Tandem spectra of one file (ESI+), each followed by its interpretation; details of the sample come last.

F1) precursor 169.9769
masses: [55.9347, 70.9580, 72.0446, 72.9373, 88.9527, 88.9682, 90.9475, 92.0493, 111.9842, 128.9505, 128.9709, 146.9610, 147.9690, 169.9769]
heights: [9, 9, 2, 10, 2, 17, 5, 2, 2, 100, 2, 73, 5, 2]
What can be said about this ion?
Likely inorganic or metal-containing ion. tR 5.0 min.

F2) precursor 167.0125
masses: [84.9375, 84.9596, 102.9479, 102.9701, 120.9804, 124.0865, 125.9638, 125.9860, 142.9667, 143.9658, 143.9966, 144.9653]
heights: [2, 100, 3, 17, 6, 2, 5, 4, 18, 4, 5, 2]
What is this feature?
Likely inorganic or metal-containing ion. tR 5.0 min.

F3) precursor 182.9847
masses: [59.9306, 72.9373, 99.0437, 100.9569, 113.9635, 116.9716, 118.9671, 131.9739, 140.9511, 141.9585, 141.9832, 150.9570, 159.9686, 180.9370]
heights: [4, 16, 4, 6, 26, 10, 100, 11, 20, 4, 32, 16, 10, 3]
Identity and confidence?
Likely inorganic or metal-containing ion. tR 5.0 min.

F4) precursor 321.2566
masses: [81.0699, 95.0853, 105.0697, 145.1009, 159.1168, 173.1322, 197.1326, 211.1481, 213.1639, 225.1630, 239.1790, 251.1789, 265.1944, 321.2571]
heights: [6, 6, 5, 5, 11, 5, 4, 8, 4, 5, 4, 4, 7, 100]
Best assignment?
Best ion formula, uncertain: C24H33+. This scan alone may not settle the call. tR 5.1 min.
Annotated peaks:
- 81.0699 C6H9+
- 95.0853 C7H11+
- 105.0697 C8H9+
- 145.1009 C11H13+
- 159.1168 C12H15+
- 173.1322 C13H17+
- 197.1326 C15H17+
- 211.1481 C16H19+
- 213.1639 C16H21+
- 225.1630 C17H21+
- 239.1790 C18H23+
- 251.1789 C19H23+
- 265.1944 C20H25+
- 321.2571 C24H33+ (precursor)

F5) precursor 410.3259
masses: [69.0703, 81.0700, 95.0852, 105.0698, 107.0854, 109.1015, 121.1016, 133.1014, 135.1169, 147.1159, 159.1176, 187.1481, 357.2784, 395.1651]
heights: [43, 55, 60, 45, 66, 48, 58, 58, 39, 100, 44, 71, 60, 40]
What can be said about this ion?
Likely formula C24H40O4 ([M+NH4]+, ion C24H44NO4+). Likely class: Steroids and steroid derivatives. tR 5.1 min.
Candidates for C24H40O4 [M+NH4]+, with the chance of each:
- CC(CCC(=O)O)C1CCC2C3CCC4CC(O)CCC4(C)C3C(O)CC12C 13%
- CC(CCC(=O)O)C1CCC2C1C(C)CC1C2C(O)CC2CC(O)CCC21C 10%
- CC(CO)C1CCC2C3C(O)CC4CC5(CCC4(C)C3CCC12C)OCCO5 7%
- CC(C)C1CCC2C3C(O)CC4CC(O)CCC4(C)C3CC3(OCCO3)C12C 5%
- COC(=O)CC(C)C1CCC2C3C(O)CC4CC(O)CCC4(C)C3CCC12C 4%
- none of these 61%
Annotated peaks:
- 69.0703 C5H9+
- 81.0700 C6H9+
- 95.0852 C7H11+
- 105.0698 C8H9+
- 107.0854 C8H11+
- 109.1015 C8H13+
- 121.1016 C9H13+
- 133.1014 C10H13+
- 135.1169 C10H15+
- 147.1159 C11H15+
- 187.1481 C14H19+
- 357.2784 C24H37O2+

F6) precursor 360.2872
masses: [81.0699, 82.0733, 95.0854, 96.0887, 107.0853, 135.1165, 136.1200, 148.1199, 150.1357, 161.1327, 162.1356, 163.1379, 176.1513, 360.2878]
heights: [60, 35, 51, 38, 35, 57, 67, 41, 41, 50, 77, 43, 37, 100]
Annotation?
Best ion formula, uncertain: C23H38NO2+. This scan alone may not settle the call. tR 5.1 min.

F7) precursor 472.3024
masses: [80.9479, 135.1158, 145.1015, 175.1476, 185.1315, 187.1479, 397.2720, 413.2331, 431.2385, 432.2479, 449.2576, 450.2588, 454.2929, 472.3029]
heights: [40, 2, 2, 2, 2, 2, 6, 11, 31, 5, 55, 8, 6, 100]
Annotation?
Best ion formula, uncertain: C26H43NNaO5+. This ion alone may not settle the call. Some main peaks are unassigned, so the spectrum may be mixed. tR 5.1 min.

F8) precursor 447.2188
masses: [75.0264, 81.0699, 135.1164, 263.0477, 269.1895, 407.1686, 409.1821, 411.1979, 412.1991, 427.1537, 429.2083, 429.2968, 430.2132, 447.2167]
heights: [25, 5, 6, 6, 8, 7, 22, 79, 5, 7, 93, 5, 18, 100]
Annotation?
Precursor loses H2O to 429.2083, 2 H2O to 411.1979. Candidate ion formulas, none certain: C25H35O5S+ (68% of fragment height). Assuming C25H35O5S+: main product ions: 429.2083 C25H33O4S+, 411.1979 C25H31O3S+, 269.1895 C19H25O+, 135.1164 C10H15+, 81.0699 C6H9+, 75.0264 C3H7S+. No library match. tR 5.1 min.

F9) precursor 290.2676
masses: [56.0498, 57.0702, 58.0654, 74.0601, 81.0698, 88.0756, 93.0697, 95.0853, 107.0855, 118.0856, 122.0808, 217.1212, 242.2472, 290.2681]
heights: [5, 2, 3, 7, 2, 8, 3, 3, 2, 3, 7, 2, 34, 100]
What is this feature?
Likely formula C16H35NO3 ([M+H]+, ion C16H36NO3+). Likely class: Organonitrogen compounds. tR 5.2 min.
Candidates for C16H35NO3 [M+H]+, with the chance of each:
- N,N-bis(2-hydroxyethyl)dodecan-1-amine oxide, CCCCCCCCCCCC[N+]([O-])(CCO)CCO 49%
- none of these 51%
Annotated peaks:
- 56.0498 C3H6N+
- 57.0702 C4H9+
- 58.0654 C3H8N+
- 74.0601 C3H8NO+
- 81.0698 C6H9+
- 88.0756 C4H10NO+
- 93.0697 C7H9+
- 95.0853 C7H11+
- 107.0855 C8H11+
- 118.0856 C5H12NO2+
- 122.0808 C4H12NO3+
- 242.2472 C15H32NO+
- 290.2681 C16H36NO3+ (precursor)

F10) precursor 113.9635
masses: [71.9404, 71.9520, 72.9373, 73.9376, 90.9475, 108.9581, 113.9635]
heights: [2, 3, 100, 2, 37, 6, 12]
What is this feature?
Likely inorganic or metal-containing ion. tR 5.2 min.

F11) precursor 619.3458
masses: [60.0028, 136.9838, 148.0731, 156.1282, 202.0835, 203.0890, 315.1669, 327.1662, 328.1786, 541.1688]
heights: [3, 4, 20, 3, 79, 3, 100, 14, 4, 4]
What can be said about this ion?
[M+Na]+ of C33H48N4O6, probably Stercobilinogen, CCC1C(=O)NC(Cc2[nH]c(Cc3[nH]c(CC4NC(=O)C(C)C4CC)c(C)c3CCC(=O)O)c(CCC(=O)O)c2C)C1C. tR 5.2 min.
Candidates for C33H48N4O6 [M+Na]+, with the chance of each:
- Stercobilinogen, CCC1C(=O)NC(Cc2[nH]c(Cc3[nH]c(CC4NC(=O)C(C)C4CC)c(C)c3CCC(=O)O)c(CCC(=O)O)c2C)C1C 76%
- none of these 24%
Annotated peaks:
- 148.0731 C7H11NNaO+
- 202.0835 C10H13NNaO2+

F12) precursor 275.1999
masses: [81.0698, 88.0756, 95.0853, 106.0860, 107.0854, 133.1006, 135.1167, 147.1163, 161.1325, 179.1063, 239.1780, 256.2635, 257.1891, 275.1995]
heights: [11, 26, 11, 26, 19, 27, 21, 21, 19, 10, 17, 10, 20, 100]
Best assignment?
Precursor loses H2O to 257.1891, 2 H2O to 239.1780. Fragments with one fitting formula: 161.1325 C12H17+, 147.1163 C11H15+, 135.1167 C10H15+, 133.1006 C10H13+, 107.0854 C8H11+, 95.0853 C7H11+, 81.0698 C6H9+. No formula scored well. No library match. tR 5.2 min.

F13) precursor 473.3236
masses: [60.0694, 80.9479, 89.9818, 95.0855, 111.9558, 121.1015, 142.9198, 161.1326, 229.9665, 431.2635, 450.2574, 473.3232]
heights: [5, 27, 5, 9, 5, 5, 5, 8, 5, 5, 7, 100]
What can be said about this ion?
Best ion formula, uncertain: C29H45O5+. This scan alone may not settle the call. tR 5.2 min.

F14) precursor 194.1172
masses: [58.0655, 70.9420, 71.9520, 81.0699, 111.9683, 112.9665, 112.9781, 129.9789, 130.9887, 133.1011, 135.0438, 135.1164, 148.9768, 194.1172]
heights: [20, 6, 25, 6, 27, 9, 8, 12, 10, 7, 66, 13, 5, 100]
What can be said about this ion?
Likely formula C11H16NO2 ([M]+, ion C11H16NO2+). tR 5.2 min.
Candidates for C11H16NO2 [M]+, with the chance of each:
- (4-carboxyphenyl)methyl-trimethylazanium, C[N+](C)(C)Cc1ccc(C(=O)O)cc1 48%
- (3-carboxyphenyl)methyl-trimethylazanium, C[N+](C)(C)Cc1cccc(C(=O)O)c1 3%
- none of these 49%
Annotated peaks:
- 58.0655 C3H8N+
- 81.0699 C6H9+
- 133.1011 C10H13+
- 135.0438 C8H7O2+
- 135.1164 C10H15+
- 194.1172 C11H16NO2+ (precursor)

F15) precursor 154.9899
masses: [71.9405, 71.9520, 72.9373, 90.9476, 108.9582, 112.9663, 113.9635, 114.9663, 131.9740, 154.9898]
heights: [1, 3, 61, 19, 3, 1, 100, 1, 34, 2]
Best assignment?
Likely inorganic or metal-containing ion. tR 5.2 min.

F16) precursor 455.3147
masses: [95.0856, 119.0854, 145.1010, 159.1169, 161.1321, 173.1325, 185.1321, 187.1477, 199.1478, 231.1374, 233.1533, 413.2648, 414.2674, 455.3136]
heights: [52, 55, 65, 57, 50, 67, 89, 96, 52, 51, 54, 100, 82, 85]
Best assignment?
Ion formula C29H43O4+; adduct and structure open. tR 5.2 min.
Annotated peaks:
- 95.0856 C7H11+
- 119.0854 C9H11+
- 145.1010 C11H13+
- 159.1169 C12H15+
- 161.1321 C12H17+
- 173.1325 C13H17+
- 185.1321 C14H17+
- 187.1477 C14H19+
- 199.1478 C15H19+
- 231.1374 C15H19O2+
- 233.1533 C15H21O2+
- 455.3136 C29H43O4+ (precursor)

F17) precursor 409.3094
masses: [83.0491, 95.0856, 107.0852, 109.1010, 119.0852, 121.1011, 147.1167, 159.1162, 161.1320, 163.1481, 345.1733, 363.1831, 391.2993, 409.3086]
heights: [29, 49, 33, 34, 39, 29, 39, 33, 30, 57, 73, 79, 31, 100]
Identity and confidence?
Best ion formula, uncertain: C28H41O2+. tR 5.3 min.
Annotated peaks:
- 83.0491 C5H7O+
- 95.0856 C7H11+
- 107.0852 C8H11+
- 109.1010 C8H13+
- 119.0852 C9H11+
- 121.1011 C9H13+
- 147.1167 C11H15+
- 159.1162 C12H15+
- 161.1320 C12H17+
- 163.1481 C12H19+
- 391.2993 C28H39O+
- 409.3086 C28H41O2+ (precursor)

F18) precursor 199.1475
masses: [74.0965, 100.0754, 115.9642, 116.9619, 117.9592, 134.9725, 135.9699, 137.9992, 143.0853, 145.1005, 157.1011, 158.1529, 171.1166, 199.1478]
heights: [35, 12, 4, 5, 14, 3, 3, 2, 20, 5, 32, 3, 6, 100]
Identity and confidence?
Best ion formula, uncertain: C15H19+. tR 5.3 min.

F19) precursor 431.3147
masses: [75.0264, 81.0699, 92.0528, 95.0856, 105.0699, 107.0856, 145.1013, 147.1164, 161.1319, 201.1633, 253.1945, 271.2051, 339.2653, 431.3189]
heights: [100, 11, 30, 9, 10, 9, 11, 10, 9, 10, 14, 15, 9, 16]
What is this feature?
Ion formula C27H43O4+; adduct and structure open. This scan alone may not settle the call. Some main peaks are unassigned, so the spectrum may be mixed. tR 5.3 min.

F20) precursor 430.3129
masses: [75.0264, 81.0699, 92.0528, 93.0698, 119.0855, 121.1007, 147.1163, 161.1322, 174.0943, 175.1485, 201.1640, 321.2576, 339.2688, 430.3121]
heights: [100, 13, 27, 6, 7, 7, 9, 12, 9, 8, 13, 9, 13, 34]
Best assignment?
Likely formula C27H47NO3S ([M+H-2H2O]+, ion C27H44NOS+). tR 5.3 min.
Candidates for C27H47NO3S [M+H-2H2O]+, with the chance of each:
- CSCCNC(=O)CCC(C)C1CCC2C3C(O)CC4CC(O)CCC4(C)C3CCC12C 24%
- CSCCNC(=O)CCC(C)C1CCC2C3CC(O)C4CC(O)CCC4(C)C3CCC12C (in silico) 11%
- CSCCNC(=O)CCC(C)C1CCC2C3CCC4CC(O)CCC4(C)C3CC(O)C12C 4%
- none of these 61%
Annotated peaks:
- 75.0264 C3H7S+
- 81.0699 C6H9+
- 92.0528 C3H10NS+
- 93.0698 C7H9+
- 119.0855 C9H11+
- 121.1007 C9H13+
- 147.1163 C11H15+
- 161.1322 C12H17+
- 174.0943 C8H16NOS+
- 175.1485 C13H19+
- 201.1640 C15H21+
- 321.2576 C24H33+
- 339.2688 C24H35O+
- 430.3121 C27H44NOS+ (precursor)

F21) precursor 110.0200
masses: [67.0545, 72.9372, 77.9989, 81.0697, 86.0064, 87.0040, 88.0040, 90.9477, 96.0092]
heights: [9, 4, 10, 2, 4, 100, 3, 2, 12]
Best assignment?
Reads as magnesium adduct ion (MgC2H4N3O+). This scan alone may not settle the call. tR 5.4 min.

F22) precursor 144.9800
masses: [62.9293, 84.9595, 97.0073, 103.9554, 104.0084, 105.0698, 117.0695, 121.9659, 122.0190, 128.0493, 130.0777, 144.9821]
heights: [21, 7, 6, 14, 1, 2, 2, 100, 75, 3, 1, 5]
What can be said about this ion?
Likely inorganic or metal-containing ion. tR 5.5 min.

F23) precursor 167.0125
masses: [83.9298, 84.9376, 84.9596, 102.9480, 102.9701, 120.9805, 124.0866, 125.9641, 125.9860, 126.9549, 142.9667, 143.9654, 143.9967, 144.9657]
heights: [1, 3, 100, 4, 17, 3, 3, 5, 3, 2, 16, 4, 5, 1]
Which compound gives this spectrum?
Likely inorganic or metal-containing ion. tR 5.5 min.

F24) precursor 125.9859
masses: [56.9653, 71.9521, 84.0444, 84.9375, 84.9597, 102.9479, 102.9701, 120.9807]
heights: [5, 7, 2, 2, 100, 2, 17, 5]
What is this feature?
Reads as calcium adduct ion (CaC3H4NO2+). tR 5.5 min.

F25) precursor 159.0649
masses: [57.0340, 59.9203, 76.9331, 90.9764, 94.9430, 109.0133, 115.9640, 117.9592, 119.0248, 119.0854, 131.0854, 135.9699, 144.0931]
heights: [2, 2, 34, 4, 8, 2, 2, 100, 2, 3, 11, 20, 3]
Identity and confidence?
Likely inorganic or metal-containing ion. tR 5.5 min.

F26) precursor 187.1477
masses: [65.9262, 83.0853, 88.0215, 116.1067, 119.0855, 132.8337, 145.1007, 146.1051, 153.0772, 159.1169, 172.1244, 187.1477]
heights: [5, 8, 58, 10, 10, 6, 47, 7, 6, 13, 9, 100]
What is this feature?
Ion formula C14H19+; adduct and structure open. tR 5.5 min.
Annotated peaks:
- 83.0853 C6H11+
- 119.0855 C9H11+
- 145.1007 C11H13+
- 159.1169 C12H15+
- 172.1244 C13H16+•
- 187.1477 C14H19+ (precursor)

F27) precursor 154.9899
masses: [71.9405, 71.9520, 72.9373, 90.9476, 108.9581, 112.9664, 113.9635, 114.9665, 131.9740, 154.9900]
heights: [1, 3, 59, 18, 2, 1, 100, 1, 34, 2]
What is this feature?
Likely inorganic or metal-containing ion. tR 5.6 min.

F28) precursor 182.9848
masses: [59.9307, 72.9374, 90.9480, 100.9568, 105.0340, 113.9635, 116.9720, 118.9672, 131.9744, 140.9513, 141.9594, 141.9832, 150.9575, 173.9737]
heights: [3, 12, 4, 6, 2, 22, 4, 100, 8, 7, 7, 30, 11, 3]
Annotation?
Likely inorganic or metal-containing ion. tR 5.7 min.

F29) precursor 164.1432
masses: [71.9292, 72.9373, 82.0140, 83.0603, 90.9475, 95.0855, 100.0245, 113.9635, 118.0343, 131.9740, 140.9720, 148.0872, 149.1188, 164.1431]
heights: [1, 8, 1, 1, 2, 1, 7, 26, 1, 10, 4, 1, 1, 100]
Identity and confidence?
Likely inorganic or metal-containing ion. This scan alone may not settle the call. tR 5.7 min.

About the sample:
Organism or sample type: Rattus
MS platform: Q Exactive
Preparation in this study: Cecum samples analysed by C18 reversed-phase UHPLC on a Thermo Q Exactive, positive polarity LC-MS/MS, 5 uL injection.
Material: cecum
Method: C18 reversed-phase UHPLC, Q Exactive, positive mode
Title: SEED - Rat Cecum
